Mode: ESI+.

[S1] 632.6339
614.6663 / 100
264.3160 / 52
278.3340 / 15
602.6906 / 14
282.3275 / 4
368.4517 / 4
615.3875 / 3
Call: The ion is C42H82NO2+. This scan alone may not settle the call. Much of the strong signal is not assigned to this ion. RT 1514 s.

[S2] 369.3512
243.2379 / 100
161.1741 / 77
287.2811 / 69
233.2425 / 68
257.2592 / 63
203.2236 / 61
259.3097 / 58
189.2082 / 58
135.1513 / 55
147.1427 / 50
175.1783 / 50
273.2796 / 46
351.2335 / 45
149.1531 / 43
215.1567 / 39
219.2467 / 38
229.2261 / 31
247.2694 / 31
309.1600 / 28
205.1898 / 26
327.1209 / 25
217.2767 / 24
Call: The ion is C27H45+. This scan alone may not settle the call. Much of the strong signal is not assigned to this ion. RT 1538 s.

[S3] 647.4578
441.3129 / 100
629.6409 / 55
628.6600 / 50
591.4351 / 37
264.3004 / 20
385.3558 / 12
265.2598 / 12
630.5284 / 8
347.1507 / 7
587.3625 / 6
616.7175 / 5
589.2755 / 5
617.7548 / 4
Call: Best ion formula, uncertain: C42H64O3P+. This scan alone may not settle the call. RT 1493 s.

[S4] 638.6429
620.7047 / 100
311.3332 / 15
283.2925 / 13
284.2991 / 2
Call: The ion is C41H84NO3+. This scan alone may not settle the call. Much of the strong signal is not assigned to this ion. RT 1519 s.

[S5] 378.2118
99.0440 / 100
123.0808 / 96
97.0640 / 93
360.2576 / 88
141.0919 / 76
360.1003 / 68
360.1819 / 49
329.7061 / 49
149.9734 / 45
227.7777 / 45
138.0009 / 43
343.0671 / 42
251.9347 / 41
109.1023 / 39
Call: Best ion formula, uncertain: C17H32NO8+. The call may need more than this one scan. RT 1546 s.

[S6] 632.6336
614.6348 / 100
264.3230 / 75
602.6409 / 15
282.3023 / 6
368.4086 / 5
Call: The ion is C42H82NO2+. This scan alone may not settle the call. Much of the strong signal is not assigned to this ion. RT 1520 s.

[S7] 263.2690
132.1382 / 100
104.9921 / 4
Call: Best ion formula, uncertain: C14H35N2O2+. RT 1538 s.
Assigned peaks: 132.1382 C7H18NO+

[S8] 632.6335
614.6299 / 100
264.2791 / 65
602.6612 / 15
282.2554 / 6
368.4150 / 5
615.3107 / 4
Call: The ion is C42H82NO2+. This scan alone may not settle the call. RT 1530 s.

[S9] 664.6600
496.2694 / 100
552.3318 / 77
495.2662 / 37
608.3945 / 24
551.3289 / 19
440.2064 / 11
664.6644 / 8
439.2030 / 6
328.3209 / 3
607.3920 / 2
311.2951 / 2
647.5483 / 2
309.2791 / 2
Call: Best ion formula, uncertain: C43H86NO3+. Much of the strong signal is not assigned to this ion. RT 1543 s.

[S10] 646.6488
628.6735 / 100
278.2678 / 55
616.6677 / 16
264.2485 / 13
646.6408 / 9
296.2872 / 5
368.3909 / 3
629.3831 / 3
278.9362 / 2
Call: Best ion formula, uncertain: C43H84NO2+. This scan alone may not settle the call. Much of the strong signal is not assigned to this ion. RT 1537 s.

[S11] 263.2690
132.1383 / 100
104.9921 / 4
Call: Best ion formula, uncertain: C14H35N2O2+. RT 1500 s.
Assigned peaks: 132.1383 C7H18NO+

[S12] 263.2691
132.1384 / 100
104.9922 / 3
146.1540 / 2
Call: Best ion formula, uncertain: C14H35N2O2+. RT 1526 s.
Assigned peaks: 132.1384 C7H18NO+

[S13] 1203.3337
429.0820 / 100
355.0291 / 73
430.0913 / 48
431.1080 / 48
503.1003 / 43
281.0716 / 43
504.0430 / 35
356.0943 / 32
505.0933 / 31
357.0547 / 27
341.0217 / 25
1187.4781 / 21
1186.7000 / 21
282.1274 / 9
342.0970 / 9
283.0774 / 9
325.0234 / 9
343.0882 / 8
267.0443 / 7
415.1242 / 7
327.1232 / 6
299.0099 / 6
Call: Likely siloxane background ion. This scan alone may not settle the call. RT 1553 s.

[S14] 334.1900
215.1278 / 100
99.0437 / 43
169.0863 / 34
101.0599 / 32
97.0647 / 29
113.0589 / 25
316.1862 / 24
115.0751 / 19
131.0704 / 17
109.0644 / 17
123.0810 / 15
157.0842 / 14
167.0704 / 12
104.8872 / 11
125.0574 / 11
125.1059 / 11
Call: By mass alone: 169.0863 C9H13O3+, 131.0704 C6H11O3+, 123.0810 C8H11O+, 101.0599 C5H9O2+, 97.0647 C6H9O+. RT 1545 s.

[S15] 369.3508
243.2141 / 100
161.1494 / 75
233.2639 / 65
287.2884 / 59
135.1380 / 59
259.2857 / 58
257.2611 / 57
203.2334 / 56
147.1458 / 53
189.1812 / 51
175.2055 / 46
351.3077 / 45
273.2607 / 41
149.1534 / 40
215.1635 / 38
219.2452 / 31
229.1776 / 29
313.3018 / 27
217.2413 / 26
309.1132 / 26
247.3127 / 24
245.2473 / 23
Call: The ion is C27H45+. This scan alone may not settle the call. Much of the strong signal is not assigned to this ion. RT 1563 s.

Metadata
Source: Homo sapiens
Mass spectrometer: LTQ Velos ETD
Study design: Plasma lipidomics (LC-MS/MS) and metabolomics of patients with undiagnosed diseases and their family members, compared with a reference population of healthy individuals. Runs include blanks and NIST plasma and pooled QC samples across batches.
Material: blood plasma
Method: LC-MS/MS lipidomics, positive mode
Data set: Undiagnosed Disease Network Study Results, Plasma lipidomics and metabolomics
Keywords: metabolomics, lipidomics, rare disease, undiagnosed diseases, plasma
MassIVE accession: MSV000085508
